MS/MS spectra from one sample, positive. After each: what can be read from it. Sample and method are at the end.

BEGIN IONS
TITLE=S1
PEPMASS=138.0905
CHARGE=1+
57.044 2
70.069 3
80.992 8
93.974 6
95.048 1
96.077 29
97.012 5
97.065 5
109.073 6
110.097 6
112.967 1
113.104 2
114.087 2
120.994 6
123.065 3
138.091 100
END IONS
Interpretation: Likely formula C8H11NO ([M+H]+, ion C8H12NO+). Retention time: 0.5 min.

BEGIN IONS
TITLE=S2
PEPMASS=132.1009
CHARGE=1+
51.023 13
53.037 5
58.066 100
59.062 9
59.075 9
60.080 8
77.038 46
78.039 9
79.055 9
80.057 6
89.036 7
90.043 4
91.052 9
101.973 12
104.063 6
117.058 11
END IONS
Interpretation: The ion is C6H14NO2+. This scan alone may not settle the call. Retention time: 0.5 min.
Assigned peaks: 51.023 C4H3+ (C2H11NO2 lost) | 53.037 C4H5+ (C2H9NO2 lost) | 58.066 C3H8N+ (C3H6O2 lost) | 60.080 C3H10N+ (C3H4O2 lost) | 79.055 C6H7+ (2 H2O + NH3 lost)

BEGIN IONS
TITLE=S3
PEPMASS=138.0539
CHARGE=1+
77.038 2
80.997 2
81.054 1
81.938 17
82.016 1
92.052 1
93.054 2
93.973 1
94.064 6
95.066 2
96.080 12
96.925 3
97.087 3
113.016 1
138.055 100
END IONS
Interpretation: The ion is C7H8NO2+. This scan alone may not settle the call. Retention time: 0.2 min.

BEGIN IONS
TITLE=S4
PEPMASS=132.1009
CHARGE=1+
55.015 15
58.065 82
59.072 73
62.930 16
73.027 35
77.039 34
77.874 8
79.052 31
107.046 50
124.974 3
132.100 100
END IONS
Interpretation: Precursor loses C3H9N to 73.027. Small ions: 73.027 C3H5O2+, 58.065 C3H8N+. Retention time: 0.3 min.

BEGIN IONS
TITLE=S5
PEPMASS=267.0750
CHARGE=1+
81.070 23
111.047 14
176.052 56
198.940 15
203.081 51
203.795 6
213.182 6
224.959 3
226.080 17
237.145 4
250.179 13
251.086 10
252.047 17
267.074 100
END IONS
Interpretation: Tentative composition C10H16N2NaO3S+. This scan alone may not settle the call. Retention time: 0.4 min.

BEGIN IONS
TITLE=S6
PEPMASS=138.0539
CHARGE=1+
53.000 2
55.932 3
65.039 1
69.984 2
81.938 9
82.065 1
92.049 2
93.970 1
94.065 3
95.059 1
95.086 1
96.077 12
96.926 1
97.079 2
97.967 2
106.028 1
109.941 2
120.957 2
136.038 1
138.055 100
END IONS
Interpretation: Tentative composition C7H8NO2+. Retention time: 0.1 min.

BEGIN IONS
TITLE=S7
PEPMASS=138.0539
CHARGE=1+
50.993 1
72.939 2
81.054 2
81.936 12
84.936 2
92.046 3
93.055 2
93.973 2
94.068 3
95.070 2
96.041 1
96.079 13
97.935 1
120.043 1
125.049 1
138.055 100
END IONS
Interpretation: The ion is C7H8NO2+. This scan alone may not settle the call. Retention time: 0.1 min.

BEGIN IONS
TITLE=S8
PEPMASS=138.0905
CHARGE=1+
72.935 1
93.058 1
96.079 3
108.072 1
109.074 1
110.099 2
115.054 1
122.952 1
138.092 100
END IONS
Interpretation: Tentative composition C8H12NO+. Retention time: 0.5 min.

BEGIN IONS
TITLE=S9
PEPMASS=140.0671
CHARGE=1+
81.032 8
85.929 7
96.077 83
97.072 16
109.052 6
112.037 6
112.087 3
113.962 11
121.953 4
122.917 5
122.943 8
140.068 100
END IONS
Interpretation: Tentative composition C5H11NNaO2+. This scan alone may not settle the call. Retention time: 0.5 min.
Assigned peaks: 96.077 C4H11NNa+ (CO2 lost) | 112.037 C3H7NNaO2+ (C2H4 lost) | 140.068 C5H11NNaO2+ precursor

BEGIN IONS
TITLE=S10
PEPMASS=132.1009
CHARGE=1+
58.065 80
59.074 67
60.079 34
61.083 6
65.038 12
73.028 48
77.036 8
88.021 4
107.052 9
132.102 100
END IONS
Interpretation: Likely formula C6H13NO2 ([M+H]+, ion C6H14NO2+). Retention time: 0.3 min.
Assigned peaks: 58.065 C3H8N+ (C3H6O2 lost) | 60.079 C3H10N+ (C3H4O2 lost) | 65.038 C5H5+ (CH9NO2 lost) | 73.028 C3H5O2+ (C3H9N lost) | 132.102 C6H14NO2+ precursor
Candidates for C6H13NO2 [M+H]+, with the chance of each: Beta-alanine betaine, C[N+](C)(C)CCC(=O)[O-] (0.56) | something else (0.44)

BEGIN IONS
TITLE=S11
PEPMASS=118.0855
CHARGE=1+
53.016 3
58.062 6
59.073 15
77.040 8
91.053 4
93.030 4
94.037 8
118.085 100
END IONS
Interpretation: The ion is C5H12NO2+. Retention time: 0.3 min.

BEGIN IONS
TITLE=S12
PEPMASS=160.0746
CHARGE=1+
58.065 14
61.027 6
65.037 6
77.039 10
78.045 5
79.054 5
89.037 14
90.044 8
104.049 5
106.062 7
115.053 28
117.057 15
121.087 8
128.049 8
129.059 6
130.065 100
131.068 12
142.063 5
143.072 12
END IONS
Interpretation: Tentatively quinolin-4-ylmethanol, OCc1ccnc2ccccc12 (C10H9NO, [M+H]+). Retention time: 0.5 min.
Assigned peaks: 65.037 C5H5+ (C5H5NO lost) | 77.039 C6H5+ (C4H5NO lost) | 79.054 C6H7+ (C4H3NO lost) | 89.037 C7H5+ (C3H5NO lost) | 104.049 C7H6N+ (C3H4O lost) | 115.053 C9H7+ (CH3NO lost) | 128.049 C9H6N+ (CH4O lost) | 130.065 C9H8N+ (CH2O lost) | 142.063 C10H8N+ (H2O lost)
Candidates for C10H9NO [M+H]+, with the chance of each: quinolin-4-ylmethanol, OCc1ccnc2ccccc12 (0.54) | something else (0.46)

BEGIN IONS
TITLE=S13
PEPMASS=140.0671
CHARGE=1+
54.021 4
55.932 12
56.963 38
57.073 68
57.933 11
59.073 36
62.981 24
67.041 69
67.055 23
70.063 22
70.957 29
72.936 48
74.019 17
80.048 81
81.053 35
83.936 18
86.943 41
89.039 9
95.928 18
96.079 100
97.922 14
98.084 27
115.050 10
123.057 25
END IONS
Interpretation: Tentative composition C5H11NNaO2+. This scan alone may not settle the call. Some main peaks are unassigned, so the spectrum may be mixed. Retention time: 0.5 min.

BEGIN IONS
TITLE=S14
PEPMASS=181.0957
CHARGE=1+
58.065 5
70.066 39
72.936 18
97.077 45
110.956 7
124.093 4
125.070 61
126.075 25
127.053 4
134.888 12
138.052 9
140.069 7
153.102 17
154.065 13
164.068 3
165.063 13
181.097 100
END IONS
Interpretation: The ion is C9H13N2O2+. This scan alone may not settle the call. Retention time: 0.4 min.
Assigned peaks: 58.065 C3H8N+ (C6H5NO2 lost) | 70.066 C4H8N+ (C5H5NO2 lost) | 97.077 C5H9N2+ (C4H4O2 lost) | 125.070 C6H9N2O+ (C3H4O lost) | 140.069 C7H10NO2+ (C2H3N lost) | 153.102 C8H13N2O+ (CO lost) | 181.097 C9H13N2O2+ precursor

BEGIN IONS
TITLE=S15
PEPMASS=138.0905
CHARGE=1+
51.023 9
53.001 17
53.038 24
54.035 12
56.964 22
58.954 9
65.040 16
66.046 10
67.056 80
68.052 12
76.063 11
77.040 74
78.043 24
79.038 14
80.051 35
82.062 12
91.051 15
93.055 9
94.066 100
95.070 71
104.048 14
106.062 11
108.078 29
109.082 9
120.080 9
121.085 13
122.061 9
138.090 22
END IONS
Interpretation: The ion is C8H12NO+. This scan alone may not settle the call. Some main peaks are unassigned, so the spectrum may be mixed. Retention time: 0.4 min.

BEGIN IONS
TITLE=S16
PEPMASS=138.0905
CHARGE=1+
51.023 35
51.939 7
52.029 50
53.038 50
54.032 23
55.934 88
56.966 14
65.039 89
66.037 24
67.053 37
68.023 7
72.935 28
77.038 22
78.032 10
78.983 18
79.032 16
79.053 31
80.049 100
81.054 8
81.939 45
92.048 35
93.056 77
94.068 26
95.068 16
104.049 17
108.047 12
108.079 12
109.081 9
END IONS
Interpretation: Likely formula C8H11NO ([M+H]+, ion C8H12NO+). This scan alone may not settle the call. Retention time: 0.4 min.
Assigned peaks: 51.023 C4H3+ (C4H9NO lost) | 53.038 C4H5+ (C4H7NO lost) | 54.032 C3H4N+ (C5H8O lost) | 65.039 C5H5+ (C3H7NO lost) | 67.053 C5H7+ (C3H5NO lost) | 77.038 C6H5+ (C2H7NO lost) | 79.053 C6H7+ (C2H5NO lost) | 80.049 C5H6N+ (C3H6O lost) | 92.048 C6H6N+ (C2H6O lost) | 104.049 C7H6N+ (CH6O lost) | 108.079 C7H10N+ (CH2O lost)
Candidates for C8H11NO [M+H]+, with the chance of each: 4-Methoxy-2-methylaniline, COc1ccc(N)c(C)c1 (0.21) | 1,2,3,4,5,6-hexahydro-7H-cyclopenta[b]pyridin-7-one, O=C1CCC2=C1NCCC2 (0.03) | something else (0.76)

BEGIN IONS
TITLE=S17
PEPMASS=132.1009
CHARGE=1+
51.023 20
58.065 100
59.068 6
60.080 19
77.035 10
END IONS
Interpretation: Likely formula C6H13NO2 ([M+H]+, ion C6H14NO2+). Retention time: 0.3 min.
Assigned peaks: 51.023 C4H3+ (C2H11NO2 lost) | 58.065 C3H8N+ (C3H6O2 lost) | 60.080 C3H10N+ (C3H4O2 lost)
Candidates, with the chance of each: Alanine betaine, CC(C(=O)[O-])[N+](C)(C)C as [M+H]+ (0.29) | (2-methoxy-2-oxoethyl)-trimethylazanium, COC(=O)C[N+](C)(C)C as [M]+ (0.07) | Beta-alanine betaine, C[N+](C)(C)CCC(=O)[O-] as [M+H]+ (0.04) | (3-hydroxy-2-oxopropyl)-trimethylazanium, C[N+](C)(C)CC(=O)CO as [M]+ (0.04) | something else (0.56)

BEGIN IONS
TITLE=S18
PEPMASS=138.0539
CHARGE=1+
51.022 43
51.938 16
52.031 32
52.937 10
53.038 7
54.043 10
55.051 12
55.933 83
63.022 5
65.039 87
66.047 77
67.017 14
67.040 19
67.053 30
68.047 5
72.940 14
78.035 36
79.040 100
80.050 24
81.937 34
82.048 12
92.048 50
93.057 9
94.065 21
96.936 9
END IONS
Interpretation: The ion is C7H8NO2+. Class: Pyridines and derivatives. Retention time: 0.2 min.
Assigned peaks: 51.022 C4H3+ (C3H5NO2 lost) | 53.038 C4H5+ (C3H3NO2 lost) | 63.022 C5H3+ (C2H5NO2 lost) | 65.039 C5H5+ (C2H3NO2 lost) | 67.017 C4H3O+ (C3H5NO lost) | 80.050 C5H6N+ (C2H2O2 lost) | 92.048 C6H6N+ (CH2O2 lost) | 94.065 C6H8N+ (CO2 lost)

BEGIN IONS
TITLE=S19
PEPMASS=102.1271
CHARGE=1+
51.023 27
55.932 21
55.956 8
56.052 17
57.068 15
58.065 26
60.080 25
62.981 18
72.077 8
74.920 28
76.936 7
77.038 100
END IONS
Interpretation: Tentative composition C6H16N+. Some main peaks are unassigned, so the spectrum may be mixed. Retention time: 0.4 min.

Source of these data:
Organism or sample type: Antarctic bacteria
Mass spectrometer: Agilent QTOF
Preparation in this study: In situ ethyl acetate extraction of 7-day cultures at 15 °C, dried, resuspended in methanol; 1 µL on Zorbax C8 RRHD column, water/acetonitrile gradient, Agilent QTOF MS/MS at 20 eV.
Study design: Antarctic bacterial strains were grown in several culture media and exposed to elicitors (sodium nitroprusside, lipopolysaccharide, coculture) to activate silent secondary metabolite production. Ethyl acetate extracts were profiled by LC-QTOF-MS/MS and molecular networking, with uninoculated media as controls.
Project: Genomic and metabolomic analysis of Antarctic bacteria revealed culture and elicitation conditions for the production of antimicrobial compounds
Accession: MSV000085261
